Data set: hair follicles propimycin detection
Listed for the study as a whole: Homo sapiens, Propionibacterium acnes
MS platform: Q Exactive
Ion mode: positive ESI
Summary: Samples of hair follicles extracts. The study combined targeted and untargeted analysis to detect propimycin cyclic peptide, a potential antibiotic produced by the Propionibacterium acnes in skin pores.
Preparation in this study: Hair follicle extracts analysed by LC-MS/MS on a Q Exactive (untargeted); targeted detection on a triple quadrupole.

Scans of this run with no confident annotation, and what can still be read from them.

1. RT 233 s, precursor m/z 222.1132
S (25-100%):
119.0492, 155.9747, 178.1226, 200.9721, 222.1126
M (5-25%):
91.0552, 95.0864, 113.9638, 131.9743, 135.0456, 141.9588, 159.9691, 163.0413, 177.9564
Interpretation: The ion is C12H16NO3+. A better scan would help confirm this.

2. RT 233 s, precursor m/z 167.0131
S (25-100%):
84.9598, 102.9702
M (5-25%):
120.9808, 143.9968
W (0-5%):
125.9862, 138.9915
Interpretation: Reads as inorganic or metal-containing ion. Estimated probability 0.80.

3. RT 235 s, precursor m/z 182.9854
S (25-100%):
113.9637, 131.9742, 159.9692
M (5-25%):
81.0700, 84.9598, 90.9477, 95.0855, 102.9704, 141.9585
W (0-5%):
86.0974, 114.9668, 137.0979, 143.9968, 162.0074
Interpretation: Reads as inorganic or metal-containing ion. Estimated probability 0.80.

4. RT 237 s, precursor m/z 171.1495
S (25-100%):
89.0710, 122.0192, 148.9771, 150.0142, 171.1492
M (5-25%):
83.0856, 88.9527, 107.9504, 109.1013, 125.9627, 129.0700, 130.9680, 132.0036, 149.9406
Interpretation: Best ion formula, uncertain: C9H19N2O+. The call may need more than this one scan. Some main peaks are unassigned, so the spectrum may be mixed.

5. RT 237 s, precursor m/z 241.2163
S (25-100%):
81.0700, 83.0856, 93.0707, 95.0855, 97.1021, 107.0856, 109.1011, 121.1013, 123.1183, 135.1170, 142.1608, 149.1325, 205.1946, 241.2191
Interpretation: C15H29O2+; most likely C15H28O2 as [M+H]+. No structure assigned. Estimated probability 0.86.
Peaks: 81.0700 C6H9+ (C9H20O2 lost) | 83.0856 C6H11+ (C9H18O2 lost) | 93.0707 C7H9+ (C8H20O2 lost) | 95.0855 C7H11+ (C8H18O2 lost) | 97.1021 C7H13+ (C8H16O2 lost) | 107.0856 C8H11+ (C7H18O2 lost) | 109.1011 C8H13+ (C7H16O2 lost) | 205.1946 C15H25+ (2 H2O lost) | 241.2191 C15H29O2+ precursor

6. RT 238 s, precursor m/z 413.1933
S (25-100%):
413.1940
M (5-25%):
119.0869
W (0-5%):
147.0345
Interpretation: Best ion formula, uncertain: C22H30NaO6+. This ion alone may not settle the call.

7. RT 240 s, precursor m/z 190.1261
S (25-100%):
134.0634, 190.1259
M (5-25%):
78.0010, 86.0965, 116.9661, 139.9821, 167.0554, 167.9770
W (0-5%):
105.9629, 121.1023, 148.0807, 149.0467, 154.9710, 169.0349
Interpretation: Best ion formula, uncertain: C9H20NOS+.

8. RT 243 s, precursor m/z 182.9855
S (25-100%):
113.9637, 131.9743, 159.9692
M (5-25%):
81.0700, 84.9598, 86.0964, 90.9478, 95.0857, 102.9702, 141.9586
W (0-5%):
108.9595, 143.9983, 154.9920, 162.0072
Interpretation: Reads as inorganic or metal-containing ion. Estimated probability 0.80.
